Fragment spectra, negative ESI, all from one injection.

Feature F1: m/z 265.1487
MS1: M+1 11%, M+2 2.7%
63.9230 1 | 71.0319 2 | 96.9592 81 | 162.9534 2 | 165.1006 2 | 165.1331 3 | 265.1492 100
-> Ion formula C12H25O4S-; adduct and structure open. This scan alone may not settle the call. Retention 672 s. Collision energy 30.

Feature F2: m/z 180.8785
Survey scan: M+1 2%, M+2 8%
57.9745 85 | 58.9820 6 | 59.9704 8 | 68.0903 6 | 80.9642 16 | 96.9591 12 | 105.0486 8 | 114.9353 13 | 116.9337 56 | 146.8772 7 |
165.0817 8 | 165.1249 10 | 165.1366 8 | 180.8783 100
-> Reads as inorganic or metal-containing ion. Retention 671 s. Collision energy 30.

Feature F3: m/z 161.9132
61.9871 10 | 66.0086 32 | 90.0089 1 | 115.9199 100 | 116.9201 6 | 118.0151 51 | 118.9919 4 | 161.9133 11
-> Reads as inorganic or metal-containing ion. Retention 668 s. Collision energy 30.

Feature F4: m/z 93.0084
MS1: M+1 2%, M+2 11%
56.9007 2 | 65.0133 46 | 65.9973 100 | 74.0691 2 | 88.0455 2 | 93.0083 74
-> Losses from the precursor: HCN to 65.9973, CO to 65.0133. Retention 664 s. Collision energy 30.

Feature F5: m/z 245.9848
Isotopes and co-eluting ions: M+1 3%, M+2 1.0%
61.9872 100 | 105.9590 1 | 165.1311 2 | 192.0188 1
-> Reads as inorganic or metal-containing ion. Retention 666 s. Collision energy 30.

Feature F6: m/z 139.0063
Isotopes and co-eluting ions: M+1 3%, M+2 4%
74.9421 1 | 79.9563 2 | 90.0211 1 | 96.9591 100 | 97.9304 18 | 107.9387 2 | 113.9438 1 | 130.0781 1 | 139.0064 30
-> C3H7O4S-; most likely C3H8O4S as [M-H]-. No structure assigned. Retention 672 s. Collision energy 30.

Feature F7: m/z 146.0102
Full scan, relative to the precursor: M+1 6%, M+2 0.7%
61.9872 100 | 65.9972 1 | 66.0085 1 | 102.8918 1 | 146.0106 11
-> Ion formula C4H4NO5-; adduct and structure open. This scan alone may not settle the call. Retention 665 s. Collision energy 30.

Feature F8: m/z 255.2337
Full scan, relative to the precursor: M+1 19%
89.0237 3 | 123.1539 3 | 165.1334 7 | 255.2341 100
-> Ion formula probably C16H31O2-. This scan alone may not settle the call. Retention 668 s. Collision energy 30.

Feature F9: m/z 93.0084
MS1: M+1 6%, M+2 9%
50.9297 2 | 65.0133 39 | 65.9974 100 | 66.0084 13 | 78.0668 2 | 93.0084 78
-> Losses from the precursor: HCN to 65.9974, CO to 65.0133. Retention 672 s. Collision energy 30.

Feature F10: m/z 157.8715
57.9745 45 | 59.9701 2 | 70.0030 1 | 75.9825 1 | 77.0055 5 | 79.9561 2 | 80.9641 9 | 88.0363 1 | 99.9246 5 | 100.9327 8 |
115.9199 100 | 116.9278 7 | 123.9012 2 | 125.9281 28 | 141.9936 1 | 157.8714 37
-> Reads as inorganic or metal-containing ion. The spectrum may be mixed. Retention 666 s. Collision energy 30.

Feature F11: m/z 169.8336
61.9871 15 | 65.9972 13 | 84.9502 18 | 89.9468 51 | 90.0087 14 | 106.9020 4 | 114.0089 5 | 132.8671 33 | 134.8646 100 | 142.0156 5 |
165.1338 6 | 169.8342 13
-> Reads as inorganic or metal-containing ion. Retention 665 s. Collision energy 30.

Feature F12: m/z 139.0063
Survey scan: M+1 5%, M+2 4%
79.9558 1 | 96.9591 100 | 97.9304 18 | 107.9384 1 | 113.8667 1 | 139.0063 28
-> Ion formula probably C3H7O4S-. This scan alone may not settle the call. Retention 664 s. Collision energy 30.

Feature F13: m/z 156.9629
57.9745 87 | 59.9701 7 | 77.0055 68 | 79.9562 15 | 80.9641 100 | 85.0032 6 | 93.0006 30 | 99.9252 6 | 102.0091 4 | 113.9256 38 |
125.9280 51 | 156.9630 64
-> Reads as inorganic or metal-containing ion. Retention 669 s. Collision energy 30.

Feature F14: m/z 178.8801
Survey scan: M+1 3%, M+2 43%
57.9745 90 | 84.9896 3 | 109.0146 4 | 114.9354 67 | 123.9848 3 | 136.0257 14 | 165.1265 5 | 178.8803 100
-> Reads as inorganic or metal-containing ion. Retention 670 s. Collision energy 30.

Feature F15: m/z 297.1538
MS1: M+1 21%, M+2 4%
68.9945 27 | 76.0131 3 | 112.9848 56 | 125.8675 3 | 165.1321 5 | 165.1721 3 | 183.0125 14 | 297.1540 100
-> Ion formula C16H25O3S-; adduct and structure open. This scan alone may not settle the call. Retention 665 s. Collision energy 30.

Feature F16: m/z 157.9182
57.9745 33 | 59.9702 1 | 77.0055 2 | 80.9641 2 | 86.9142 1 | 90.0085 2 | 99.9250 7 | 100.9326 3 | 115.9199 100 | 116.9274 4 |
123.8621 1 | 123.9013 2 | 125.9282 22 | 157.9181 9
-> Reads as inorganic or metal-containing ion. The spectrum may be mixed. Retention 667 s. Collision energy 30.

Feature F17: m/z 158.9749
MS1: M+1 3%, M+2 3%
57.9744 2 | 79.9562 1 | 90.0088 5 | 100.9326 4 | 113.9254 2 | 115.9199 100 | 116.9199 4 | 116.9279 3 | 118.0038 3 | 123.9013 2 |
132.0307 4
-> Reads as inorganic or metal-containing ion. Retention 671 s. Collision energy 30.

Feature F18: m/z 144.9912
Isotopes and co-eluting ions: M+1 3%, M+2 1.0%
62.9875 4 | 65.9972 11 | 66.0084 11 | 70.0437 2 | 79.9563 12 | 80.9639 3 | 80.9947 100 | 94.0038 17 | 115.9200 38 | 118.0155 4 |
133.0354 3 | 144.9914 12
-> Ion formula probably C3HF4O2-. This scan alone may not settle the call. Retention 670 s. Collision energy 30.

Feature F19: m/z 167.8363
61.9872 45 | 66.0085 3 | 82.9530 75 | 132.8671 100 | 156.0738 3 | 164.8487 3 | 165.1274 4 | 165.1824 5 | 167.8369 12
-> Reads as inorganic or metal-containing ion. The spectrum may be mixed. Retention 671 s. Collision energy 30.

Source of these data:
Source: Homo sapiens
Instrument: Thermo Q Exactive Orbitrap
Preparation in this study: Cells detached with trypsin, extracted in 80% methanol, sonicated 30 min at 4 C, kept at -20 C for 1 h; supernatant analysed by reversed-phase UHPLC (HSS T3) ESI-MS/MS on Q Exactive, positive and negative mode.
Material: cultured cells
Method: negative mode, reversed phase
Time: 24 h
Strain: T24 bladder cancer cell line
Sample metadata: sample source: T24 cells
Dataset: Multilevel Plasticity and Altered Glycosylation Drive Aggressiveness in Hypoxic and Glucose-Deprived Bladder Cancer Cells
